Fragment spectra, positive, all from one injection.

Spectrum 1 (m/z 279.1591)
{"peaks": [[149.0235, 1.00, "C8H5O3+"], [279.1586, 0.04, "C16H23O4+ precursor"]]}
-> Ion C16H23O4+, likely [M+H]+ of C16H22O4; structure open. Likely class: Benzene and substituted derivatives. Confidence 0.78. tR 9.6 min.
Possible structures for C16H22O4 [M+H]+ (probability): 0.30 Dibutyl phthalate, CCCCOC(=O)c1ccccc1C(=O)OCCCC; 0.06 Diisobutyl phthalate, CC(C)COC(=O)c1ccccc1C(=O)OCC(C)C; 0.05 Octyl hydrogen phthalate, CCCCCCCCOC(=O)c1ccccc1C(=O)O; 0.59 something else

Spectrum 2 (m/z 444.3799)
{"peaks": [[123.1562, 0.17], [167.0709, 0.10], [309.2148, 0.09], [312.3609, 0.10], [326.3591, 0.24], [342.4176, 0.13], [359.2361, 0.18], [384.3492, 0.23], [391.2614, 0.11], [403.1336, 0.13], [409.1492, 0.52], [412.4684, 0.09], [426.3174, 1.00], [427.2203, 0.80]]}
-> Best ion formula, uncertain: C24H50N3O4+. This scan alone may not settle the call. Much of the strong signal is not assigned to this ion. tR 9.8 min.

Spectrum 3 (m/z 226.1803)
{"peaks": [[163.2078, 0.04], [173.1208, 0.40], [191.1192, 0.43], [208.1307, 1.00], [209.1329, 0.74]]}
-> Composition C13H24NO2+; not identified further. This scan alone may not settle the call. Much of the strong signal is not assigned to this ion. tR 9.8 min.

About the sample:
Acquired on: LTQ Velos ETD
Method: lipidomics LC-MS/MS positive mode
Run type: pooled QC
Project: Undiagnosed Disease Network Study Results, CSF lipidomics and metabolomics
